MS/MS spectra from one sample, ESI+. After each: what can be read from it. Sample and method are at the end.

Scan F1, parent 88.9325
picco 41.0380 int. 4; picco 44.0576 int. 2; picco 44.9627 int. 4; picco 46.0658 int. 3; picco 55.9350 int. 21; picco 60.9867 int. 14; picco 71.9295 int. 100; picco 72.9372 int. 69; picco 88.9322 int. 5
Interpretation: Reads as inorganic or metal-containing ion.

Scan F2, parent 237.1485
picco 43.0171 int. 20 = C2H3O+; picco 43.0550 int. 24 = C3H7+; picco 55.0539 int. 64 = C4H7+; picco 67.0547 int. 35 = C5H7+; picco 81.0703 int. 29 = C6H9+; picco 93.0691 int. 22 = C7H9+; picco 95.0851 int. 54 = C7H11+; picco 97.0637 int. 40; picco 107.0855 int. 26 = C8H11+; picco 111.0439 int. 56 = C6H7O2+; picco 125.0594 int. 47 = C7H9O2+; picco 135.0800 int. 29 = C9H11O+; picco 181.0848 int. 19 = C10H13O3+ (C4H8 lost); picco 191.1424 int. 24 = C13H19O+ (CH2O2 lost); picco 192.1481 int. 20; picco 195.1386 int. 100 = C12H19O2+ (C2H2O lost); picco 219.1351 int. 23; picco 237.1486 int. 32 = C14H21O3+ precursor
Interpretation: Ion formula probably C14H21O3+.

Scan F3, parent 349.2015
picco 81.0699 int. 20 = C6H9+; picco 93.0695 int. 16 = C7H9+; picco 95.0852 int. 87 = C7H11+; picco 107.0855 int. 46 = C8H11+; picco 109.1005 int. 39 = C8H13+; picco 119.0852 int. 30 = C9H11+; picco 135.1155 int. 25; picco 147.1170 int. 53 = C11H15+; picco 153.0905 int. 38 = C9H13O2+; picco 193.0867 int. 22 = C11H13O3+; picco 193.1230 int. 38 = C12H17O2+; picco 229.1937 int. 100; picco 239.1781 int. 34; picco 257.1888 int. 52 = C18H25O+ (C2H4O4 lost); picco 275.2003 int. 66 = C18H27O2+ (C2H2O3 lost); picco 285.1829 int. 62; picco 303.1932 int. 49; picco 349.2012 int. 84 = C20H29O5+ precursor
Interpretation: The ion is C20H29O5+.

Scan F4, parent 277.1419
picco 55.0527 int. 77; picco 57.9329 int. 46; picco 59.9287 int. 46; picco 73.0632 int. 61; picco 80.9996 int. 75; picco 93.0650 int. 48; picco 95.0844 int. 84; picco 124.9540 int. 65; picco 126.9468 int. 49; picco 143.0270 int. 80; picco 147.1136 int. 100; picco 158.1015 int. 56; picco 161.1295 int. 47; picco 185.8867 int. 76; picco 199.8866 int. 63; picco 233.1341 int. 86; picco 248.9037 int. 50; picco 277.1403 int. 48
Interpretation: Ion formula probably C14H22NaO4+. Some main peaks are unassigned, so the spectrum may be mixed.

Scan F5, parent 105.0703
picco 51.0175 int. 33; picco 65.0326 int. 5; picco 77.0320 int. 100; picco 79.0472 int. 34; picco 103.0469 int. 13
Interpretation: Ion formula probably C8H9+. The call may need more than this one scan. Some main peaks are unassigned, so the spectrum may be mixed.

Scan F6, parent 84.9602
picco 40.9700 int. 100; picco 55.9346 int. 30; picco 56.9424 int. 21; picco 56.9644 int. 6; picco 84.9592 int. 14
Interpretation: Reads as inorganic or metal-containing ion.

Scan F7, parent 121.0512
picco 43.0294 int. 3; picco 52.0181 int. 5 = C3H2N+ (C2H3N3 lost); picco 62.9816 int. 2; picco 65.0382 int. 1; picco 67.0290 int. 14 = C3H3N2+ (C2H2N2 lost); picco 77.0385 int. 5; picco 91.0545 int. 1; picco 94.0395 int. 50 = C4H4N3+ (HCN lost); picco 121.0502 int. 100 = C5H5N4+ precursor
Interpretation: Likely Purine, c1ncc2nc[nH]c2n1 (C5H4N4, [M+H]+).
Structure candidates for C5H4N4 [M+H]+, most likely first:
- Purine, c1ncc2nc[nH]c2n1 (0.86)
- not listed (0.14)

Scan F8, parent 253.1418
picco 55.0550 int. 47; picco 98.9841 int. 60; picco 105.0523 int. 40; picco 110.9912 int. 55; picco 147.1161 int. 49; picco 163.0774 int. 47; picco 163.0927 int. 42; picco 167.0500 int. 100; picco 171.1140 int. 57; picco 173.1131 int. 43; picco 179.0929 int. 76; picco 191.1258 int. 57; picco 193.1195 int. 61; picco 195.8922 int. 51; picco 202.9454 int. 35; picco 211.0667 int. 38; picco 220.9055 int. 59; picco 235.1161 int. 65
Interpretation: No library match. Formula: undetermined. Mass differences fit C2H4O2 to 193.1195. Fragments with one fitting formula: 147.1161 C11H15+.

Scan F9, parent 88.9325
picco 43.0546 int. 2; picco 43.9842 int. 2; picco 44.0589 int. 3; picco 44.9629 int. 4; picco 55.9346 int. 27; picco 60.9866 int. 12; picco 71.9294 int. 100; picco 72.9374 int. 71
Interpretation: Reads as inorganic or metal-containing ion.

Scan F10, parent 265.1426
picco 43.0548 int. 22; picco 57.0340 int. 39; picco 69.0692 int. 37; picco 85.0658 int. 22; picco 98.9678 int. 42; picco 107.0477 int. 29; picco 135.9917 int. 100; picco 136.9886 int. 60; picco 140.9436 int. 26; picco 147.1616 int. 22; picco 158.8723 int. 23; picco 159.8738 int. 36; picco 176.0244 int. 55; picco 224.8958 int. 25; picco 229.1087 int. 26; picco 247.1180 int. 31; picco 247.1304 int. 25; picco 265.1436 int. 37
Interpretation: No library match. Formula: undetermined. Mass differences fit H2O to 247.1304. Fragments with one fitting formula: 57.0340 C3H5O+.

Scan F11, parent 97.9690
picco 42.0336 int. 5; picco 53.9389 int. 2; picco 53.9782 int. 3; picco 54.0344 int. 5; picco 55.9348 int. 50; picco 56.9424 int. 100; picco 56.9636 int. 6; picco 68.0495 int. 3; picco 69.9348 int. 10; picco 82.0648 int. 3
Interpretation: Reads as inorganic or metal-containing ion.

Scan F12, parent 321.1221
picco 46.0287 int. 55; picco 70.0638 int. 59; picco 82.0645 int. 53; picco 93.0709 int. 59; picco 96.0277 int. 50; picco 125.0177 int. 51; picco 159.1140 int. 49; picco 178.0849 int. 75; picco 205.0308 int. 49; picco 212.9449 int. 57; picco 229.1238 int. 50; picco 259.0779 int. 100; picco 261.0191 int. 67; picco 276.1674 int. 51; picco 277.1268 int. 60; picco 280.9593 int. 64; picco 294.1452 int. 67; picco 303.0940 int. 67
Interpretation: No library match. Formula: undetermined. Fragments with one fitting formula: 82.0645 C5H8N+.

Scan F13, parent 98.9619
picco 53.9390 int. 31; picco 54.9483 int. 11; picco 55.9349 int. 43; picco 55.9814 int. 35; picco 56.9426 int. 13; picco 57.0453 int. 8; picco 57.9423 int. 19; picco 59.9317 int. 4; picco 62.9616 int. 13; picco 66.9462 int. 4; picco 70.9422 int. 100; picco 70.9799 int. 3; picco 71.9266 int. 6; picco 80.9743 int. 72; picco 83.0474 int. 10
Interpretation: Reads as inorganic or metal-containing ion.

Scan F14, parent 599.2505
picco 116.0671 int. 2; picco 285.1201 int. 3; picco 286.1266 int. 2; picco 297.1244 int. 13; picco 298.1175 int. 2; picco 299.1342 int. 4 = C12H19N4O5+; picco 313.1178 int. 10 = C17H17N2O4+; picco 322.1201 int. 1; picco 367.1615 int. 1; picco 399.0688 int. 2; picco 403.1777 int. 1; picco 423.1589 int. 1; picco 423.2899 int. 2; picco 477.1772 int. 1; picco 541.6544 int. 2; picco 581.2397 int. 43 = C33H33N4O6+ (H2O lost); picco 582.2449 int. 5; picco 599.2482 int. 100 = C33H35N4O7+ precursor
Interpretation: Ion C33H35N4O7+, likely [M+H]+ of C33H34N4O7; structure open. Class: Tetrapyrroles and derivatives.

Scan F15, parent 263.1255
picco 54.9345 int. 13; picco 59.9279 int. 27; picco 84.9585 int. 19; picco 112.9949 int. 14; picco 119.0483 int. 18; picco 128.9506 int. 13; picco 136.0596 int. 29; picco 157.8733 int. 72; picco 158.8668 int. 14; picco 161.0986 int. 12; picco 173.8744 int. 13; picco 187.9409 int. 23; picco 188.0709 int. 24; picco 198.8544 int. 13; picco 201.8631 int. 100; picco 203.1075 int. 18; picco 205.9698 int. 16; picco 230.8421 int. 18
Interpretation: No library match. Formula: undetermined.

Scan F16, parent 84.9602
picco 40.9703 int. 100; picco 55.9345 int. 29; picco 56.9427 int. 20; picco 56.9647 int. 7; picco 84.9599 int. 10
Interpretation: Reads as inorganic or metal-containing ion.

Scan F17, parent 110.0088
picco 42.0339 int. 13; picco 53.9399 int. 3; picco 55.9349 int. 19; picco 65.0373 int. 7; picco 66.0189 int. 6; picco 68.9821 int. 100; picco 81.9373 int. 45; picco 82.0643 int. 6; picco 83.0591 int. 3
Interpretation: Reads as inorganic or metal-containing ion.

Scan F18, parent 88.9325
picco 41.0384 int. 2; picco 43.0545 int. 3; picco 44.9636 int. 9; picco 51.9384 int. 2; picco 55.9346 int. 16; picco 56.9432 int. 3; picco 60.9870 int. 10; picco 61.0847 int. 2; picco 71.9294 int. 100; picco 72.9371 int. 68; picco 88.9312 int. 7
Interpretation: Reads as inorganic or metal-containing ion.

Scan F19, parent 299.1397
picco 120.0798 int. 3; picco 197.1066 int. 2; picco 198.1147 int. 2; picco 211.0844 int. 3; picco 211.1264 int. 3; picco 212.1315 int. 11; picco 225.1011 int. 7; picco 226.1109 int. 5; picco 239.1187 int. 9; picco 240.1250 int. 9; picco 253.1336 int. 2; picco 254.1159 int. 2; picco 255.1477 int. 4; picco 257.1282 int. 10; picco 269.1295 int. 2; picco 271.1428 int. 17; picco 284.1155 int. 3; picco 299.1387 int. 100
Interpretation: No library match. Formula: undetermined. Mass differences fit CO to 271.1428, C2H2O to 257.1282, CO2 to 255.1477, C2H4O2 to 239.1187.

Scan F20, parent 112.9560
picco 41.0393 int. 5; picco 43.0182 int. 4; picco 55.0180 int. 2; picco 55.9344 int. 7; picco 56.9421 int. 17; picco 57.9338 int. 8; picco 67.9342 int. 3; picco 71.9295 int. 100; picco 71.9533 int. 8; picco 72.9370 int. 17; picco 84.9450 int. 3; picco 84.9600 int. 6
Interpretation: Reads as inorganic or metal-containing ion.

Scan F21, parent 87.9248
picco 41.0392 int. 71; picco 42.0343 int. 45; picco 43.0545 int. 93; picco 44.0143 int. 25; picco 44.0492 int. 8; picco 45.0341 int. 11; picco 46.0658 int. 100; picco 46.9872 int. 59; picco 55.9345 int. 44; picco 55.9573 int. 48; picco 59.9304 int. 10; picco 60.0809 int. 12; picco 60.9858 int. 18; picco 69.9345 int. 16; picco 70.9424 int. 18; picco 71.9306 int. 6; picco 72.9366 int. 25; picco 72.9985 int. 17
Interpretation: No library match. Formula: undetermined. Mass differences fit CO to 59.9304.

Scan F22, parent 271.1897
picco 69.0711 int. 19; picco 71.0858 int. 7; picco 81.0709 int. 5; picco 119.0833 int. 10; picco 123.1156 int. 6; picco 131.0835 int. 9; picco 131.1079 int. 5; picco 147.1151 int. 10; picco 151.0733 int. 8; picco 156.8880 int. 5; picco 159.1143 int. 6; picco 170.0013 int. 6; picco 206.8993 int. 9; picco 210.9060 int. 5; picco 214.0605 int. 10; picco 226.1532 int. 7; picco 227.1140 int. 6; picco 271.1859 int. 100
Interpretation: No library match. Formula: undetermined. Fragments with one fitting formula: 71.0858 C5H11+.

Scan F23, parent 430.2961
picco 76.0394 int. 87 = C2H6NO2+; picco 85.0644 int. 29 = C5H9O+; picco 121.0642 int. 23 = C8H9O+; picco 135.1166 int. 26 = C10H15+; picco 158.0803 int. 57 = C7H12NO3+; picco 161.1330 int. 28 = C12H17+; picco 189.1300 int. 26; picco 199.1469 int. 46; picco 211.1451 int. 20; picco 213.1639 int. 31 = C16H21+; picco 217.1563 int. 26; picco 229.1595 int. 19; picco 263.1803 int. 23; picco 304.1896 int. 20 = C18H26NO3+; picco 319.2434 int. 77; picco 337.2534 int. 49; picco 355.2628 int. 61 = C24H35O2+ (C2H5NO2 lost); picco 412.2842 int. 100 = C26H38NO3+ (H2O lost)
Interpretation: [M+H-2H2O]+ of C26H43NO6; probably glycohyocholic acid, CC(CCC(=O)NCC(=O)O)C1CCC2C3C(O)C(O)C4CC(O)CCC4(C)C3CCC12C or a near isomer. Class: Steroids and steroid derivatives.
Structure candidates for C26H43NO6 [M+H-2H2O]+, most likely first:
- glycohyocholic acid, CC(CCC(=O)NCC(=O)O)C1CCC2C3C(O)C(O)C4CC(O)CCC4(C)C3CCC12C (0.26)
- glycocholic acid, CC(CCC(=O)NCC(=O)O)C1CCC2C3C(O)CC4CC(O)CCC4(C)C3CC(O)C12C (0.06)
- not listed (0.68)

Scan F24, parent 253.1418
picco 57.0703 int. 3; picco 71.0485 int. 3; picco 77.0411 int. 3; picco 80.9741 int. 4; picco 81.0324 int. 4 = C5H5O+; picco 93.0691 int. 2; picco 98.9838 int. 69; picco 109.0642 int. 16 = C7H9O+; picco 121.0988 int. 6; picco 123.0789 int. 2; picco 131.0828 int. 3; picco 137.9750 int. 2; picco 147.1149 int. 3; picco 151.0754 int. 28 = C9H11O2+; picco 165.1275 int. 3; picco 193.1218 int. 100 = C12H17O2+ (H5NaO2 lost); picco 207.1381 int. 2; picco 211.1474 int. 3
Interpretation: Ion formula probably C12H22NaO4+. The call may need more than this one scan.

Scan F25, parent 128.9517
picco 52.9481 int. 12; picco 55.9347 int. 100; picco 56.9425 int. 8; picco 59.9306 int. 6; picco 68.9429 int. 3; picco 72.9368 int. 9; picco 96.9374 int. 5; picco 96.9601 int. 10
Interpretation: Reads as inorganic or metal-containing ion.

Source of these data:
Species: Homo sapiens
Acquired on: 6545 Q-TOF LC/MS
Study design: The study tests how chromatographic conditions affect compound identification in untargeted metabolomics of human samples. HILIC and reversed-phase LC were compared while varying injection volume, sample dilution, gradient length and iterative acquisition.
Sample: dose: 25 uL injection
Dataset: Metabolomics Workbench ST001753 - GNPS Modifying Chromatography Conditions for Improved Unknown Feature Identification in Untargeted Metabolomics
